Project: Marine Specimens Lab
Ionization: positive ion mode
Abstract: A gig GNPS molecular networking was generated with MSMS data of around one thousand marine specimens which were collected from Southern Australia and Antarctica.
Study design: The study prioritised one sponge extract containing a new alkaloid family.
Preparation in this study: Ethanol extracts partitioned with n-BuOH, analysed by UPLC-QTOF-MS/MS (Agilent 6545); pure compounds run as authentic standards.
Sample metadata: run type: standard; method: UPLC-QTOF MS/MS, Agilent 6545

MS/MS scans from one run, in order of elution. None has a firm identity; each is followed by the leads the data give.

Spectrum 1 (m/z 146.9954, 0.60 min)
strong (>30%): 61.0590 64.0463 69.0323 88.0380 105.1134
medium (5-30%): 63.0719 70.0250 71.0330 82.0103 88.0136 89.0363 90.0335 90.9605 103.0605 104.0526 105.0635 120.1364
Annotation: Tentative composition C4H4ClN2O2+. This scan alone may not settle the call. Some main peaks are unassigned, so the spectrum may be mixed.

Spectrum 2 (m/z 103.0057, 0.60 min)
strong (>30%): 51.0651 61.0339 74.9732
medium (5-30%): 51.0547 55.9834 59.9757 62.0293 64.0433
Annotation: Reads as inorganic or metal-containing ion. This scan alone may not settle the call.

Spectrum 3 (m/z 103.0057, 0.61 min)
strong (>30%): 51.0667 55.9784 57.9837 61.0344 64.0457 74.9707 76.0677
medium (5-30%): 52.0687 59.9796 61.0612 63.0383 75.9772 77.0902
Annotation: Reads as inorganic or metal-containing ion. This scan alone may not settle the call.

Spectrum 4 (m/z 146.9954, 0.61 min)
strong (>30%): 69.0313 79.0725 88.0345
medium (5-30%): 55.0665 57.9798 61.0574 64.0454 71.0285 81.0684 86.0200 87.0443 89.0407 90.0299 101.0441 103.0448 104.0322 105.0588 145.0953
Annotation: Tentative composition C4H4ClN2O2+. This scan alone may not settle the call. Some main peaks are unassigned, so the spectrum may be mixed.

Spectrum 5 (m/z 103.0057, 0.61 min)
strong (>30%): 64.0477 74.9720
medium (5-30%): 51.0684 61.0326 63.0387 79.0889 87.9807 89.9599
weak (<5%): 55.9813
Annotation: Reads as inorganic or metal-containing ion. This scan alone may not settle the call.

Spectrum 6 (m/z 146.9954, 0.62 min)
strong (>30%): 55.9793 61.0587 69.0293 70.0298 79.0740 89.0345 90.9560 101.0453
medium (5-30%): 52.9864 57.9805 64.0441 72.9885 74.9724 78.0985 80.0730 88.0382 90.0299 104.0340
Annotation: Tentative composition C4H4ClN2O2+. This scan alone may not settle the call. Some main peaks are unassigned, so the spectrum may be mixed.

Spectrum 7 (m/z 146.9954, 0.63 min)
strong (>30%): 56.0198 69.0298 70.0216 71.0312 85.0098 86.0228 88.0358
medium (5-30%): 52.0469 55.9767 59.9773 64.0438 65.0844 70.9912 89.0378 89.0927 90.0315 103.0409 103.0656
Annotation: Tentative composition C4H4ClN2O2+. This scan alone may not settle the call. Some main peaks are unassigned, so the spectrum may be mixed.

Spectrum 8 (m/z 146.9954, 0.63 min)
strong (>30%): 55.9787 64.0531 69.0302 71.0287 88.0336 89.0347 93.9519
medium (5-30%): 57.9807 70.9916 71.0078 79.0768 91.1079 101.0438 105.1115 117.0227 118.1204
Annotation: Tentative composition C4H4ClN2O2+. This scan alone may not settle the call. Some main peaks are unassigned, so the spectrum may be mixed.

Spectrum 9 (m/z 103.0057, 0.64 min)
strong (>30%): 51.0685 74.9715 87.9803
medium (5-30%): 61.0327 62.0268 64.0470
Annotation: Reads as inorganic or metal-containing ion. This scan alone may not settle the call.

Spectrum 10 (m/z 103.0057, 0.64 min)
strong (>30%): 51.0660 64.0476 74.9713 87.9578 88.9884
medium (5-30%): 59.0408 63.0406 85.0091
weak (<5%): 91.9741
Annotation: Reads as inorganic or metal-containing ion. This scan alone may not settle the call.

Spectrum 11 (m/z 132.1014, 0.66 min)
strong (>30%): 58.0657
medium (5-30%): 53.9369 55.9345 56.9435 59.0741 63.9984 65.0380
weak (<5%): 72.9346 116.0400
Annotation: Ion C6H14NO2+, likely [M+H]+ of C6H13NO2; structure open. Class: Carboxylic acids and derivatives.
Fragment ions: 58.0657 = C3H8N+ loss of C3H6O2; 65.0380 = C5H5+ loss of CH9NO2

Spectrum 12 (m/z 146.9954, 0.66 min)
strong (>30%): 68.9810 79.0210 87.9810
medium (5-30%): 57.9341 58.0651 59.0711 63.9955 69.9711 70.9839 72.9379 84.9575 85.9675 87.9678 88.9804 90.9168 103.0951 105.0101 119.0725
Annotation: Reads as inorganic or metal-containing ion. This scan alone may not settle the call.

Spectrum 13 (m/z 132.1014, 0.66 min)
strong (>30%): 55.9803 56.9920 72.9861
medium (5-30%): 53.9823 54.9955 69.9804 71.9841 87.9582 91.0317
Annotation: Ion formula C6H14NO2+; adduct and structure open. Some main peaks are unassigned, so the spectrum may be mixed.

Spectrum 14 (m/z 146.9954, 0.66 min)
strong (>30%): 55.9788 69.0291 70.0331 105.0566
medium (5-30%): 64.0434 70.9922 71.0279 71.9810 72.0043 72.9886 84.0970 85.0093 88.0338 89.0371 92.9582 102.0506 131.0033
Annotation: Tentative composition C4H4ClN2O2+. This scan alone may not settle the call. Some main peaks are unassigned, so the spectrum may be mixed.

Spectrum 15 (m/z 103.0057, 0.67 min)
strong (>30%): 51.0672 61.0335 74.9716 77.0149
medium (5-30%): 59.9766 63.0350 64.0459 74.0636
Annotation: Reads as inorganic or metal-containing ion. This scan alone may not settle the call.

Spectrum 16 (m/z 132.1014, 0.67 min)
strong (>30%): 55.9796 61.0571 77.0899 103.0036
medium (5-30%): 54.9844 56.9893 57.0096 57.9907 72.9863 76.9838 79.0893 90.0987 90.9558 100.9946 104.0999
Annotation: Tentative composition C6H14NO2+. Some main peaks are unassigned, so the spectrum may be mixed.

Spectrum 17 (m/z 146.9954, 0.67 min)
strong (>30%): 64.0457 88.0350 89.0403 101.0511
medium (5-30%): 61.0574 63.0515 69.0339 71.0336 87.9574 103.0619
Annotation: Tentative composition C4H4ClN2O2+. This scan alone may not settle the call. Some main peaks are unassigned, so the spectrum may be mixed.

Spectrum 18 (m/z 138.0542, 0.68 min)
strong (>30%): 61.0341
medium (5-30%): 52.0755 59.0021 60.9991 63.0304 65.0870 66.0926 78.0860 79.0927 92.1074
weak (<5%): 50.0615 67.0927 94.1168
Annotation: Ion formula C7H8NO2+; adduct and structure open. This scan alone may not settle the call. Some main peaks are unassigned, so the spectrum may be mixed.

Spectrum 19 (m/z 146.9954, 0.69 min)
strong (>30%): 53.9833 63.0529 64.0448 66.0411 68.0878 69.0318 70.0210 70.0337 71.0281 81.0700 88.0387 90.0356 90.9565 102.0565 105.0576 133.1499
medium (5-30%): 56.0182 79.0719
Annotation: Tentative composition C4H4ClN2O2+. This scan alone may not settle the call. Some main peaks are unassigned, so the spectrum may be mixed.

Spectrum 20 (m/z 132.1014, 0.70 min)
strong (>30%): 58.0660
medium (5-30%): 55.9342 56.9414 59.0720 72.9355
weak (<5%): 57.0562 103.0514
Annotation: Ion C6H14NO2+, likely [M+H]+ of C6H13NO2; structure open. Class: Carboxylic acids and derivatives.
Fragment ions: 58.0660 = C3H8N+ loss of C3H6O2

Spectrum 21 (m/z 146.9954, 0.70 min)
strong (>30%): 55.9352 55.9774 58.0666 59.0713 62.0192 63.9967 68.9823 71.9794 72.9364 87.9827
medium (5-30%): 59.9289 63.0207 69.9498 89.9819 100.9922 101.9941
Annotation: Reads as inorganic or metal-containing ion. This scan alone may not settle the call.

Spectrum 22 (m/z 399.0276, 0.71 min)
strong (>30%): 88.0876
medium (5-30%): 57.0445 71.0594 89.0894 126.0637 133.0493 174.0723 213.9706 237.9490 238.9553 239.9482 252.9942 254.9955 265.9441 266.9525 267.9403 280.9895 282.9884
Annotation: Small ions: 88.0876 C3H10N3+, 71.0594 C3H7N2+, 57.0445 C2H5N2+.

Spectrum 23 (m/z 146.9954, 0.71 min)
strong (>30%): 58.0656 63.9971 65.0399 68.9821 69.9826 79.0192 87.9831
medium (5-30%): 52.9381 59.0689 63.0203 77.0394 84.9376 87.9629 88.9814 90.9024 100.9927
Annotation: Reads as inorganic or metal-containing ion. This scan alone may not settle the call.

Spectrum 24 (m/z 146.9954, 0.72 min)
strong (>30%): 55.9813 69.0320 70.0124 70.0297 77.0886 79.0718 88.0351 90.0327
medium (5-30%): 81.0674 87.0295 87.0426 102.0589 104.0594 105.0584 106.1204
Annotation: Tentative composition C4H4ClN2O2+. This scan alone may not settle the call. Some main peaks are unassigned, so the spectrum may be mixed.

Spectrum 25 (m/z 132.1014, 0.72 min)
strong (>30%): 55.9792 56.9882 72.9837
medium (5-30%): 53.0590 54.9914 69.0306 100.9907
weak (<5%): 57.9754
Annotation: Ion formula C6H14NO2+; adduct and structure open. Some main peaks are unassigned, so the spectrum may be mixed.
